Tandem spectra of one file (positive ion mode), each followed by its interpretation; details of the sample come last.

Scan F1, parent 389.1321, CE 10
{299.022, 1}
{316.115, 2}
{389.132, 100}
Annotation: C17H22N2NaO7+; most likely C17H22N2O7 as [M+Na]+. No structure assigned. This scan alone may not settle the call. Estimated probability 0.89.
Peak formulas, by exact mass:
  316.115 C15H19NNaO5+
  389.132 C17H22N2NaO7+ precursor
Chance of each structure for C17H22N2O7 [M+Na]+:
  O=C(O)C1Cc2c([nH]c3ccccc23)C(C(O)C(O)C(O)C(O)CO)N1 (0.40)
  Tryptophan 2-C-mannoside, NC(Cc1c(C2OC(CO)C(O)C(O)C2O)[nH]c2ccccc12)C(=O)O (0.12)
  CCC(O)C(O)(O)C(O)(O)C1NC(C(=O)O)Cc2c1[nH]c1ccccc21 (0.03)
  none of these (0.45)

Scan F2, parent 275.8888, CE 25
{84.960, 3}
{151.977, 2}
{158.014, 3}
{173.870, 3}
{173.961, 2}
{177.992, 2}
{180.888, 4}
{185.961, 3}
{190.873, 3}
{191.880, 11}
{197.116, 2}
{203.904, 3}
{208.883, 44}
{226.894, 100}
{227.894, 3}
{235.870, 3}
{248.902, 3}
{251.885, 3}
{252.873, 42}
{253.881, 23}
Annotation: Reads as inorganic or metal-containing ion. Estimated probability 0.80.

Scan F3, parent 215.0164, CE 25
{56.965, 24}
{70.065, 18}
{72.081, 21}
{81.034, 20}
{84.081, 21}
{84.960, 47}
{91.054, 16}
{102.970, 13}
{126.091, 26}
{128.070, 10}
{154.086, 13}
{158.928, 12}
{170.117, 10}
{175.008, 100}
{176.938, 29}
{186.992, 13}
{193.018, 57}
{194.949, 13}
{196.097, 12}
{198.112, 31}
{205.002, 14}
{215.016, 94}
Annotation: Reads as metal adduct ion. Estimated probability 0.52.

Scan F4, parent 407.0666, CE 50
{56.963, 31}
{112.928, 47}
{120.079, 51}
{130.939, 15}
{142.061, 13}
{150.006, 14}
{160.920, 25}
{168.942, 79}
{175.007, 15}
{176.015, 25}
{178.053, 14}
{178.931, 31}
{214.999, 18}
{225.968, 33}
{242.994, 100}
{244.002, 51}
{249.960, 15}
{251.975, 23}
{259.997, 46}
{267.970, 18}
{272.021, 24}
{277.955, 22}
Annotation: Reads as inorganic or metal-containing ion. Estimated probability 0.80.

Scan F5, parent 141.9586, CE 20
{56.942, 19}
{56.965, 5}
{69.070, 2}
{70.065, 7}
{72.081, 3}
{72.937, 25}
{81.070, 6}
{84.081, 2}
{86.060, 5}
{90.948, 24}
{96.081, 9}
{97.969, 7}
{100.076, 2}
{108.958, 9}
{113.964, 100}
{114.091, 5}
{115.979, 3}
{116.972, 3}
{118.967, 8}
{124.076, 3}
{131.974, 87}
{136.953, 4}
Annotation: Reads as inorganic or metal-containing ion. Estimated probability 0.80.

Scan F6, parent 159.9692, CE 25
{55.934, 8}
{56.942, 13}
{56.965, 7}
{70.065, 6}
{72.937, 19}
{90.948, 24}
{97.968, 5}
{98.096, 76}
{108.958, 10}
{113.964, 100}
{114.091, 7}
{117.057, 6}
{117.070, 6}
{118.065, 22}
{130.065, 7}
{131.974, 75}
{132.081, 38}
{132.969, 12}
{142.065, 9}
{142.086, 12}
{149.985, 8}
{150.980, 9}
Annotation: Reads as inorganic or metal-containing ion. Estimated probability 0.80.

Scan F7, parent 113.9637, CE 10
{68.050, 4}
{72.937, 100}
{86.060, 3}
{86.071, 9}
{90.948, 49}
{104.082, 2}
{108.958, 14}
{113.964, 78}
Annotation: Probably not a sample metabolite as such: iron adduct ion, FeC2H4NO+. Estimated probability 0.97.

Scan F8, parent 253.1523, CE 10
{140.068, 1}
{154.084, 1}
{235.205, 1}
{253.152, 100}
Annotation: Tentative composition C11H22N2NaO3+. Class: Carboxylic acids and derivatives. Estimated probability 0.85.
Peak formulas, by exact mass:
  140.068 C5H11NNaO2+
  154.084 C6H13NNaO2+
  253.152 C11H22N2NaO3+ precursor
Chance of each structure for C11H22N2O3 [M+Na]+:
  Leucylvaline, CC(C)CC(N)C(=O)NC(C(=O)O)C(C)C (0.18)
  CC(C)NCCC(=O)NC(C(=O)O)C(C)C (0.05)
  2-[[2-(butan-2-ylamino)acetyl]amino]pentanoic acid, CCCC(NC(=O)CNC(C)CC)C(=O)O (0.04)
  none of these (0.73)

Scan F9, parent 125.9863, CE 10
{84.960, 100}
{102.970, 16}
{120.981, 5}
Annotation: Probably not a sample metabolite as such: calcium adduct ion, CaC3H4NO2+. Estimated probability 0.89.

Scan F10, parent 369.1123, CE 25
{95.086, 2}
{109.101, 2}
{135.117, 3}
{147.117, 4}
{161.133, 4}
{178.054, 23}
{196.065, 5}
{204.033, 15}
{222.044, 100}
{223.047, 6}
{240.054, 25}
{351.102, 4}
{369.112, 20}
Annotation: Tentative composition C16H21N2O6S+. This spectrum alone may not be enough to confirm it. Estimated probability 0.54.
Peak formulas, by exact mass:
  147.117 C11H15+
  178.054 C6H12NO3S+
  196.065 C6H14NO4S+
  204.033 C7H10NO4S+
  222.044 C7H12NO5S+
  240.054 C7H14NO6S+
  351.102 C16H19N2O5S+
  369.112 C16H21N2O6S+ precursor
Chance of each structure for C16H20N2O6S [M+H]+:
  CC1(C)SC(C(NC(=O)C(O)c2ccccc2)C(=O)O)NC1C(=O)O (0.27)
  none of these (0.73)

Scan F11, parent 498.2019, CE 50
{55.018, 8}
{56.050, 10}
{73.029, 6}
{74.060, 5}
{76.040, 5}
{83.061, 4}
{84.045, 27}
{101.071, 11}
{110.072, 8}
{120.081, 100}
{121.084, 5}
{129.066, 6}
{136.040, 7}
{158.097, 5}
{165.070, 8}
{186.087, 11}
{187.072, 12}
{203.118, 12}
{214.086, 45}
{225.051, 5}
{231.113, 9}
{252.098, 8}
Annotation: The ion is C21H32N5O7S+. This scan alone may not settle the call. Estimated probability 0.98.
Peak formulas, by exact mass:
  55.018 C3H3O+
  56.050 C3H6N+
  73.029 C3H5O2+
  74.060 C3H8NO+
  76.040 C2H6NO2+
  83.061 C4H7N2+
  84.045 C4H6NO+
  101.071 C4H9N2O+
  110.072 C5H8N3+
  120.081 C8H10N+
  129.066 C5H9N2O2+
  136.040 C7H6NO2+
  158.097 C11H12N+
  186.087 C7H12N3O3+
  187.072 C7H11N2O4+
  203.118 C12H15N2O+
  225.051 C9H9N2O5+
  231.113 C13H15N2O2+
  252.098 C11H14N3O4+

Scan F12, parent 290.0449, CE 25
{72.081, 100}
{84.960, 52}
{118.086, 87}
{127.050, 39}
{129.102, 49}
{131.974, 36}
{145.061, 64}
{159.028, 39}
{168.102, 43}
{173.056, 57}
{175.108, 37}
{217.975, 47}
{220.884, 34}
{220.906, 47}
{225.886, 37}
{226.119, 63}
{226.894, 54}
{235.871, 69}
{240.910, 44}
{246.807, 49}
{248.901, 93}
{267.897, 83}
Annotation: Reads as inorganic or metal-containing ion. Estimated probability 0.65.

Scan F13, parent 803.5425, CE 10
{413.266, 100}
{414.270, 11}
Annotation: Tentative composition C48H76NaO8+. Estimated probability 0.82.
Peak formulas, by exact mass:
  413.266 C24H38NaO4+

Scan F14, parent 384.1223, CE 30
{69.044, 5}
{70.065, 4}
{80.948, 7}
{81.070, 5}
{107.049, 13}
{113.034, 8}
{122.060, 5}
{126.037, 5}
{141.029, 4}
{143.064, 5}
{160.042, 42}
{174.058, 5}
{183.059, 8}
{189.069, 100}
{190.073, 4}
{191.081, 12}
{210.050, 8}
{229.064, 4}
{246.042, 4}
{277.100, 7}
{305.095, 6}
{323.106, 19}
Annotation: C16H22N3O6S+; most likely C16H21N3O6S as [M+H]+. No structure assigned. Estimated probability 0.77.
Peak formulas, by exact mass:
  69.044 C3H5N2+
  81.070 C6H9+
  107.049 C7H7O+
  113.034 C4H5N2O2+
  122.060 C7H8NO+
  126.037 C6H8NS+
  143.064 C6H11N2S+
  160.042 C6H10NO2S+
  174.058 C7H12NO2S+
  183.059 C8H11N2OS+
  191.081 C10H11N2O2+
  229.064 C9H13N2O3S+
  246.042 C9H12NO5S+
  277.100 C14H17N2O2S+
  305.095 C15H17N2O3S+
  323.106 C15H19N2O4S+
Chance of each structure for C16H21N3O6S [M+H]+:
  amoxicilloic acid, CC1(C)SC(C(NC(=O)C(N)c2ccc(O)cc2)C(=O)O)NC1C(=O)O (0.50)
  CC(C)(S)C(N=CC(NC(=O)C(N)c1ccc(O)cc1)C(=O)O)C(=O)O (0.04)
  none of these (0.46)

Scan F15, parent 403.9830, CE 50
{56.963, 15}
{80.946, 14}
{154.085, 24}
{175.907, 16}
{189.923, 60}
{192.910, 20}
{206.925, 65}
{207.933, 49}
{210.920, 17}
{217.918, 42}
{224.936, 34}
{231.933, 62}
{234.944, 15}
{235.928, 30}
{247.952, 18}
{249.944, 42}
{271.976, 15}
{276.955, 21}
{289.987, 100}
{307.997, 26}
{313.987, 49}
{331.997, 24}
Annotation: Reads as inorganic or metal-containing ion. Estimated probability 0.65.

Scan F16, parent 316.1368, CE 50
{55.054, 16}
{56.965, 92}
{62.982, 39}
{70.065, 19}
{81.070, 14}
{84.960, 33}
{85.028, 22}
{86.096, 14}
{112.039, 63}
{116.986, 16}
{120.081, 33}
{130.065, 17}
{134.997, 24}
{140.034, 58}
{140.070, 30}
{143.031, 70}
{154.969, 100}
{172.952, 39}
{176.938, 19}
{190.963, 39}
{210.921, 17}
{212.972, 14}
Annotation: The ion is C12H23NNaO7+. This scan alone may not settle the call. Much of the strong signal is not assigned to this ion.

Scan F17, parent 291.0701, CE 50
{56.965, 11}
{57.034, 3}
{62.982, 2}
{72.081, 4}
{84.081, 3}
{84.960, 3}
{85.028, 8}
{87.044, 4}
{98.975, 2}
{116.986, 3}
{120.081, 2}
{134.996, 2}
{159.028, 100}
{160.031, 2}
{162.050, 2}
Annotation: Likely Inosine, O=c1nc[nH]c2c1ncn2C1OC(CO)C(O)C1O (C10H12N4O5, [M+Na]+). Class: Purine nucleosides. Estimated probability 0.71.
Peak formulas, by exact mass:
  72.081 C4H10N+
  85.028 C4H5O2+
  159.028 C5H4N4NaO+
Chance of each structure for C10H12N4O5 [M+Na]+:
  Inosine, O=c1nc[nH]c2c1ncn2C1OC(CO)C(O)C1O (0.71)
  Allopurinol riboside, OCC1OC(n2ncc3c(O)ncnc32)C(O)C1O (0.06)
  none of these (0.23)

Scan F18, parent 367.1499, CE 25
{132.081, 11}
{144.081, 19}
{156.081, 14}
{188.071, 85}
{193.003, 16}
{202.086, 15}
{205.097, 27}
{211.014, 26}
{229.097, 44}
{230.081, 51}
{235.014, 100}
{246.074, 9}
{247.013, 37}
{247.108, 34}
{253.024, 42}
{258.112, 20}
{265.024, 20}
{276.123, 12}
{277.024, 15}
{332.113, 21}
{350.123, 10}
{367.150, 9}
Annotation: The ion is C17H23N2O7+. Estimated probability 0.99.
Peak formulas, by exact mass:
  132.081 C9H10N+
  144.081 C10H10N+
  156.081 C11H10N+
  188.071 C11H10NO2+
  202.086 C12H12NO2+
  205.097 C11H13N2O2+
  229.097 C13H13N2O2+
  230.081 C13H12NO3+
  247.108 C13H15N2O3+
  258.112 C15H16NO3+
  276.123 C15H18NO4+
  332.113 C17H18NO6+
  350.123 C17H20NO7+
  367.150 C17H23N2O7+ precursor

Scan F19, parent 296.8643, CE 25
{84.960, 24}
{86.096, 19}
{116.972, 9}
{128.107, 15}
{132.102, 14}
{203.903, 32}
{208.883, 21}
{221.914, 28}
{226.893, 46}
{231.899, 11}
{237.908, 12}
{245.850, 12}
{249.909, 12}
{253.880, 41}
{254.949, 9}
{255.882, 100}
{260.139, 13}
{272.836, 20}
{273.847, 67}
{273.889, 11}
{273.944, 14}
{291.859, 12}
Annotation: Reads as inorganic or metal-containing ion. Estimated probability 0.65.

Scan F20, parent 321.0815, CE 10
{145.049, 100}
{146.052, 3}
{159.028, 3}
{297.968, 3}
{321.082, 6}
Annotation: C12H17O10+; most likely C12H16O10 as [M+H]+. No structure assigned. Class: Organooxygen compounds. Estimated probability 0.73.
Peak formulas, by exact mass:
  145.049 C6H9O4+
  321.082 C12H17O10+ precursor

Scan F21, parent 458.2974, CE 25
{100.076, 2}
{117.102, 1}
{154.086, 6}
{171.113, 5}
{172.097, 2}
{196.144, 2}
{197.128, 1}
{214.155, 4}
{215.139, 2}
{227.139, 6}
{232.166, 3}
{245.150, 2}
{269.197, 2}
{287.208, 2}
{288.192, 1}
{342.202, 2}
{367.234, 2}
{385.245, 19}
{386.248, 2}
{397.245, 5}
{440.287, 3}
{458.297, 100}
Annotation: Tentative composition C21H40N5O6+. Estimated probability 0.62.
Peak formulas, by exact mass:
  100.076 C5H10NO+
  117.102 C5H13N2O+
  154.086 C8H12NO2+
  171.113 C8H15N2O2+
  172.097 C8H14NO3+
  196.144 C10H18N3O+
  214.155 C10H20N3O2+
  215.139 C10H19N2O3+
  227.139 C11H19N2O3+
  232.166 C10H22N3O3+
  245.150 C11H21N2O4+
  269.197 C13H25N4O2+
  287.208 C13H27N4O3+
  288.192 C13H26N3O4+
  342.202 C16H28N3O5+
  367.234 C18H31N4O4+
  385.245 C18H33N4O5+
  397.245 C19H33N4O5+
  440.287 C21H38N5O5+
  458.297 C21H40N5O6+ precursor

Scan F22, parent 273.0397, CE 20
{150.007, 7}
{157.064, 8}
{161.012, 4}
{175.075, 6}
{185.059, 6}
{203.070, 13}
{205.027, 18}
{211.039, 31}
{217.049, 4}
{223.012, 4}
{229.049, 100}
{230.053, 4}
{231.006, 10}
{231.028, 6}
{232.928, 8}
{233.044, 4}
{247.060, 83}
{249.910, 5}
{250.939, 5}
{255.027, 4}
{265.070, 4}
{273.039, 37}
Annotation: Tentative composition C14H9O6+. Estimated probability 0.80.
Peak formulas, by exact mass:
  157.064 C11H9O+
  185.059 C12H9O2+
  211.039 C13H7O3+
  217.049 C12H9O4+
  229.049 C13H9O4+
  231.028 C12H7O5+
  273.039 C14H9O6+ precursor

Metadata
Study organism: Homo sapiens
Project: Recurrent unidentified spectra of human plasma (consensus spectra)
